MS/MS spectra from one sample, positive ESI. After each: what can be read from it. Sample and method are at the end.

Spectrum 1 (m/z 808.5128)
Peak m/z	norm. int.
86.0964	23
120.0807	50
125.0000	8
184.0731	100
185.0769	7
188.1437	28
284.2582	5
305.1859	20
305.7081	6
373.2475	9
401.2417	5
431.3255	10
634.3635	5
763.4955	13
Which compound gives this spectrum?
By mass alone: 120.0807 C8H10N+, 86.0964 C5H12N+. Commonly read as 120.0807 (phenylalanine immonium), though other structures fit. No confident formula. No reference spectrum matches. RT 8.4 min.

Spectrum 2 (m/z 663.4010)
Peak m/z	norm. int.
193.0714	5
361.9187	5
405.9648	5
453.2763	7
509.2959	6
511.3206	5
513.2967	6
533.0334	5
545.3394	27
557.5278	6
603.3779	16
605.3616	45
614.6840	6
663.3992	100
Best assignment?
Tentative composition C42H56NaO5+. This ion alone may not settle the call. RT 8.9 min.

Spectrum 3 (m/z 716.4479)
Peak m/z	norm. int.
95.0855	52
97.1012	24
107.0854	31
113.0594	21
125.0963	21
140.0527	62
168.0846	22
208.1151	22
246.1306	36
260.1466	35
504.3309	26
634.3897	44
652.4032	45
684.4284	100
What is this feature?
By mass alone: 125.0963 C8H13O+, 107.0854 C8H11+, 97.1012 C7H13+, 95.0855 C7H11+. No confident formula. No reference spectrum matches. RT 8.1 min.

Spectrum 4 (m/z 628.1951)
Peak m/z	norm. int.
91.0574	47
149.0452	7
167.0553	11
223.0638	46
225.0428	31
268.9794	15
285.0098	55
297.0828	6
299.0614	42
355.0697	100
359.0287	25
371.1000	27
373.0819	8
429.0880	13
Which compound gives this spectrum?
Reads as siloxane background ion. RT 8.7 min.

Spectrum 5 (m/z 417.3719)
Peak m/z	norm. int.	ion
81.0336	78	C5H5O+
81.0700	56	C6H9+
91.0542	28	C7H7+
93.0699	21	C7H9+
95.0491	44	C6H7O+
95.0855	63	C7H11+
105.0699	19	C8H9+
109.1011	30	C8H13+
119.0854	31	C9H11+
121.1011	26	C9H13+
133.1011	26	C10H13+
137.0959	23	C9H13O+
399.3612	34	C28H47O+
417.3723	100	precursor
Annotation?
Tentative composition C28H49O2+. RT 9.0 min.

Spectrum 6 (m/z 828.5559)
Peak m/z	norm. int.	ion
81.0699	6	C6H9+
86.0965	32	C5H12N+
109.1012	4	C8H13+
124.9998	5	C2H6O4P+
146.9817	32
184.0731	100	C5H15NO4P+
407.4952	5
537.0345	5
549.7870	5
568.5275	21	C35H70NO4+
582.0944	5
645.4882	32	C43H65O4+
702.5182	4
769.4763	14	C45H70O8P+
Annotation?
Tentative composition C48H79NO8P+. Class: Glycerophospholipids. RT 8.7 min.

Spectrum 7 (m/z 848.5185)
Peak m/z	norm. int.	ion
79.0543	8	C6H7+
81.0700	5	C6H9+
86.0965	52	C5H12N+
91.0542	9	C7H7+
93.0699	6	C7H9+
117.0697	6	C9H9+
119.0852	5	C9H11+
131.0851	6	C10H11+
146.9817	79	C2H5NaO4P+
184.0736	5
487.2249	5	C27H36O6P+
665.4537	100
789.4460	29	C45H67NaO8P+
848.5150	14	precursor
Best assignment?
C48H76NNaO8P+; most likely C48H76NO8P as [M+Na]+. No structure assigned. Class: Glycerophospholipids. RT 8.8 min.

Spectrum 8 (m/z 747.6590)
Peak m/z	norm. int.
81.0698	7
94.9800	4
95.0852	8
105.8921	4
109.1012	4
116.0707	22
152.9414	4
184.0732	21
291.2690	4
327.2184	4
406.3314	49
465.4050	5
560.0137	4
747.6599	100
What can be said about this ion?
By mass alone: 116.0707 C5H10NO2+, 109.1012 C8H13+, 95.0852 C7H11+, 81.0698 C6H9+. No confident formula. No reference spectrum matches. RT 8.8 min.

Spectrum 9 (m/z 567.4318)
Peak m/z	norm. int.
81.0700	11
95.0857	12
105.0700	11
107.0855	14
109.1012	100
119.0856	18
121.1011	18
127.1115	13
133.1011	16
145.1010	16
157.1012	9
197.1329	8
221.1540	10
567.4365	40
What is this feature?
By mass alone: 157.1012 C12H13+, 145.1010 C11H13+, 133.1011 C10H13+, 127.1115 C8H15O+, 121.1011 C9H13+, 119.0856 C9H11+, 109.1012 C8H13+, 107.0855 C8H11+, 105.0700 C8H9+, 95.0857 C7H11+, 81.0700 C6H9+. Candidate ion formulas, none certain: C37H60O2P+ (score 0.12, explains 100%). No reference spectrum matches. RT 8.7 min.

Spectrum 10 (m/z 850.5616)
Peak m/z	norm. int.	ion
86.0963	23	C5H12N+
120.0806	100	C8H10N+
184.0728	7
188.1437	57	C13H18N+
234.1489	11	C14H20NO2+
319.2022	23
387.2644	12
415.2600	8
431.3251	16	C22H49NaO4P+
516.9290	7
630.4448	7	C32H66NNaO7P+
667.4893	30
728.6807	6
777.5109	22
Best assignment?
Tentative composition C45H82NNaO10P+. RT 8.6 min.

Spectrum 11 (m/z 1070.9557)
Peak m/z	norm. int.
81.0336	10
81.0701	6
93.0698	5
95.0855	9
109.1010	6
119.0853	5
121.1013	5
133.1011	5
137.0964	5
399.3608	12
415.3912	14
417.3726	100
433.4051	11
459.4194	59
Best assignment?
By mass alone: 137.0964 C9H13O+, 133.1011 C10H13+, 109.1010 C8H13+, 95.0855 C7H11+, 93.0698 C7H9+, 81.0701 C6H9+, 81.0336 C5H5O+. No confident formula. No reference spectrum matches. RT 9.1 min.

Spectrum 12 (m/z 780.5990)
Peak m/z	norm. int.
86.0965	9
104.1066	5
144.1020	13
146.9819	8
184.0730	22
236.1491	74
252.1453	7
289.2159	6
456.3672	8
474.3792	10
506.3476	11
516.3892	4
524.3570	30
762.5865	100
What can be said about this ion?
Mass differences fit H2O to 762.5865. By mass alone: 144.1020 C7H14NO2+, 86.0965 C5H12N+. No confident formula. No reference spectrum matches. RT 9.1 min.

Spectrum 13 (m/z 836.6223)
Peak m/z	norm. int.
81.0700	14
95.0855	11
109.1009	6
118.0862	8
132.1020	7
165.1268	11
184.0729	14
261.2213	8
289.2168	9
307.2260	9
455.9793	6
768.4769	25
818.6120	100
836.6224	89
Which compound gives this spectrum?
Mass differences fit H2O to 818.6120. By mass alone: 132.1020 C6H14NO2+, 118.0862 C5H12NO2+, 109.1009 C8H13+, 95.0855 C7H11+, 81.0700 C6H9+. No confident formula. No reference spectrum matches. RT 8.8 min.

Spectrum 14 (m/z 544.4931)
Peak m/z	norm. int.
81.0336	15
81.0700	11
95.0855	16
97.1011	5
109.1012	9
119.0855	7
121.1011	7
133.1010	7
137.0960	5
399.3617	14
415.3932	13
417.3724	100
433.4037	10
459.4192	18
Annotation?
C32H66NO5+; most likely C32H62O5 as [M+NH4]+. No structure assigned. Some main peaks are unassigned, so the spectrum may be mixed. RT 9.0 min.

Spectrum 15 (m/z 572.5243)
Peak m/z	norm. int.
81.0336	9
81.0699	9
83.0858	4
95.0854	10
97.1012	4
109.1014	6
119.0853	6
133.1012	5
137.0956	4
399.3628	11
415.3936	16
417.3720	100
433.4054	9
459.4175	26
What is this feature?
Tentative composition C34H70NO5+. A better scan would help confirm this. Some main peaks are unassigned, so the spectrum may be mixed. RT 9.1 min.

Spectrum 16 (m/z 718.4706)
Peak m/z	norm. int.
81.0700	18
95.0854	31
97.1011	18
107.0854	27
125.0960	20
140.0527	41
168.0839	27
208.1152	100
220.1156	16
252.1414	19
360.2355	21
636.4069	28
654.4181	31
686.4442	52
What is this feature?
Mass differences fit CH4O to 686.4442. By mass alone: 125.0960 C8H13O+, 107.0854 C8H11+, 97.1011 C7H13+, 95.0854 C7H11+, 81.0700 C6H9+. No confident formula. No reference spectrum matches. RT 8.8 min.

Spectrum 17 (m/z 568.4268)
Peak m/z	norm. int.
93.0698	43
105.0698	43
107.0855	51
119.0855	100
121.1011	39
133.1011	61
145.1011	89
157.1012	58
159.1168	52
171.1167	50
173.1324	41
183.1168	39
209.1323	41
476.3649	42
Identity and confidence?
By mass alone: 173.1324 C13H17+, 171.1167 C13H15+, 159.1168 C12H15+, 157.1012 C12H13+, 145.1011 C11H13+, 133.1011 C10H13+, 121.1011 C9H13+, 119.0855 C9H11+, 107.0855 C8H11+, 105.0698 C8H9+, 93.0698 C7H9+. Candidate ion formulas, none certain: C36H59NO2P+ (score 0.08, explains 100%). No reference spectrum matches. RT 9.0 min.

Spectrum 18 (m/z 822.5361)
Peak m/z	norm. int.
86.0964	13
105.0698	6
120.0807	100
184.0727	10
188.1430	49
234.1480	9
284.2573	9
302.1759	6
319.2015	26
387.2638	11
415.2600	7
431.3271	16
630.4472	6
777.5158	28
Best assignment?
Mass differences fit CH3NO to 777.5158. By mass alone: 120.0807 C8H10N+, 105.0698 C8H9+, 86.0964 C5H12N+. Commonly read as 120.0807 (phenylalanine immonium), though other structures fit. No confident formula. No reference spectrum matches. RT 8.6 min.

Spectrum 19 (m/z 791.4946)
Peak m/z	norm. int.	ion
86.0965	17	C5H12N+
105.0699	7	C8H9+
120.0807	100	C8H10N+
188.1432	55	C13H18N+
216.1383	6	C14H18NO+
234.1490	7	C14H20NO2+
284.2582	9	C17H34NO2+
288.1590	9	C17H22NO3+
305.1858	29	C17H25N2O3+
333.1805	5	C18H25N2O4+
373.2486	12	C22H33N2O3+
401.2431	11	C23H33N2O4+
431.3266	15	C26H43N2O3+
763.4997	24	C44H67N4O7+
What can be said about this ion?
Tentative composition C45H67N4O8+. RT 8.4 min.

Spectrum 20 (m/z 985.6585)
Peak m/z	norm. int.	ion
86.0963	10	C5H12N+
88.0755	10	C4H10NO+
100.1120	100	C6H14N+
155.0806	6	C7H11N2O2+
203.9252	5
326.2698	5	C19H36NO3+
349.2112	7	C19H29N2O4+
411.3563	10
420.2501	11	C22H34N3O5+
439.3496	16	C20H47N4O6+
448.2461	5
510.3880	8
721.1983	5
886.5823	9
Annotation?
Tentatively CCCCCCCCCCC1OC(=O)C(CC(C)C)N(C)C(=O)C(C(C)C)NC(=O)C(Cc2ccccc2)NC(=O)C(C(C)CC)OC(=O)C(C(C)OC)NC(=O)C(C)NC(=O)C(CC(C)C)NC1=O or a related isomer (C53H88N6O11, [M+H]+). Class: Peptidomimetics. RT 8.4 min.
Chance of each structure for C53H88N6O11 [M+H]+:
CCCCCCCCCCC1OC(=O)C(CC(C)C)N(C)C(=O)C(C(C)C)NC(=O)C(Cc2ccccc2)NC(=O)C(C(C)CC)OC(=O)C(C(C)OC)NC(=O)C(C)NC(=O)C(CC(C)C)NC1=O, p=0.18
none of these, p=0.82

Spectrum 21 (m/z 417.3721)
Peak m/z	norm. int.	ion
79.0544	22	C6H7+
81.0336	80	C5H5O+
81.0700	60	C6H9+
91.0542	32	C7H7+
93.0699	24	C7H9+
95.0491	41	C6H7O+
95.0855	72	C7H11+
109.1012	29	C8H13+
119.0855	29	C9H11+
121.1010	26	C9H13+
133.1008	24	C10H13+
137.0958	23	C9H13O+
399.3625	36	C28H47O+
417.3726	100	precursor
Identity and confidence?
Tentative composition C28H49O2+. RT 8.1 min.

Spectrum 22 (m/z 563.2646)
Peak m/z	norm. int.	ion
406.2145	3
420.2307	5
421.2384	12
461.1944	4
476.2186	10	C30H28N4O2+•
477.2651	4
488.2203	4
503.2437	62	C32H31N4O2+
535.2698	100	C33H35N4O3+
563.2648	57	precursor
Best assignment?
Tentative composition C34H35N4O4+. Class: Tetrapyrroles and derivatives. RT 9.0 min.
Chance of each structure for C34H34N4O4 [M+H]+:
C=CC1=C(C)c2cc3[nH]c(cc4nc(cc5[nH]c(cc1n2)c(C)c5CCC(=O)O)C(CCOC=O)=C4C)c(C)c3C=C, p=0.20
none of these, p=0.80

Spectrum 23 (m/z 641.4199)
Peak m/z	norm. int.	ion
93.0699	31	C7H9+
95.0854	36	C7H11+
97.0647	42	C6H9O+
105.0699	22	C8H9+
109.1011	27	C8H13+
113.0960	60	C7H13O+
119.0854	50	C9H11+
133.1012	32	C10H13+
145.1011	26	C11H13+
147.0803	43	C10H11O+
155.1066	100	C9H15O2+
157.1011	30	C12H13+
173.1323	24	C13H17+
199.1481	26	C15H19+
What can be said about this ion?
Tentative composition C42H57O5+. Class: Prenol lipids. RT 8.6 min.

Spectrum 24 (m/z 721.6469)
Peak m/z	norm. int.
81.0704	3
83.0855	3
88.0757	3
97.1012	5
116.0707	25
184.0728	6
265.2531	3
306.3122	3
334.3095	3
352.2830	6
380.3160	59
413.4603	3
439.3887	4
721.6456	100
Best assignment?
By mass alone: 116.0707 C5H10NO2+, 97.1012 C7H13+, 83.0855 C6H11+. Candidate ion formulas, none certain: C44H85N2O5+ (score 0.23, explains 82%). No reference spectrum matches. RT 8.5 min.

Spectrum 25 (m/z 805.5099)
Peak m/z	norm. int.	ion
86.0964	15	C5H12N+
105.0698	8	C8H9+
120.0807	100	C8H10N+
188.1431	57	C13H18N+
234.1123	6	C13H16NO3+
234.1489	8	C14H20NO2+
284.2582	9	C17H34NO2+
302.1749	7	C18H24NO3+
319.2014	21	C18H27N2O3+
387.2638	10	C23H35N2O3+
415.2588	9	C24H35N2O4+
431.3264	11	C26H43N2O3+
527.3854	4	C32H51N2O4+
777.5148	17	C45H69N4O7+
What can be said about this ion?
Tentative composition C46H69N4O8+. RT 8.6 min.

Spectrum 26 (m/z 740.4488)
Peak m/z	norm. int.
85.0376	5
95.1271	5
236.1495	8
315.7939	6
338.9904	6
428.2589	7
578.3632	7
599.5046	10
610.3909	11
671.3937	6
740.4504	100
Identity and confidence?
Tentative composition C37H68NNaO10P+. A better scan would help confirm this. RT 8.8 min.

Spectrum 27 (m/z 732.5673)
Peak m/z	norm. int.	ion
86.0965	9	C5H12N+
88.0336	3
113.0594	5	C6H9O2+
124.9997	5	C2H6O4P+
184.0731	100	C5H15NO4P+
333.2992	3
599.6621	4
645.5047	52
658.5352	10
732.5758	29
What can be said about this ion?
Tentatively the lipid SM 34:3;O3 (C39H75N2O7P, [M+NH4]+). A better scan would help confirm this. RT 8.4 min.

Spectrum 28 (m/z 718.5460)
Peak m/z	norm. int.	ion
81.0701	7	C6H9+
83.0856	3
95.0855	11	C7H11+
109.1013	4
184.0734	9
254.2840	4
258.2427	8	C15H32NO2+
266.2844	25	C18H36N+
284.2949	26	C18H38NO+
506.4896	9
524.5032	100	C33H66NO3+
542.5146	20	C33H68NO4+
700.5350	3
Identity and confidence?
Tentatively CCCCCCCCCCCCCCCC(O)C(COC1OC(C(=O)O)C(O)C(O)C1O)NC(=O)C(O)CCCCCCCCCCCCC or a related isomer (C39H75NO10, [M+H]+). RT 9.2 min.
Chance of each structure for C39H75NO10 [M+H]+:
CCCCCCCCCCCCCCCC(O)C(COC1OC(C(=O)O)C(O)C(O)C1O)NC(=O)C(O)CCCCCCCCCCCCC, p=0.53
none of these, p=0.47

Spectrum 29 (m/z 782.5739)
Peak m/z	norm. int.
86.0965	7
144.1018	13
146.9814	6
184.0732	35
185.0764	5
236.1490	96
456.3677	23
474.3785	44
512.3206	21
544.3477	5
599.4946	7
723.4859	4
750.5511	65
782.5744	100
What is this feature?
By mass alone: 144.1018 C7H14NO2+, 86.0965 C5H12N+. No confident formula. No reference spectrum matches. RT 8.6 min.

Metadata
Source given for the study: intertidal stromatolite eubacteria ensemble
Acquired on: Q Exactive
Preparation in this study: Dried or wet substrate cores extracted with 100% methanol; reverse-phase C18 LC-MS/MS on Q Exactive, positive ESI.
Extract: methanol (100%)
Time: day 2
Setting: Middle of pool
Method: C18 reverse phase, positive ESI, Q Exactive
Material: stromatolite substrate core
Core depth: top
Project: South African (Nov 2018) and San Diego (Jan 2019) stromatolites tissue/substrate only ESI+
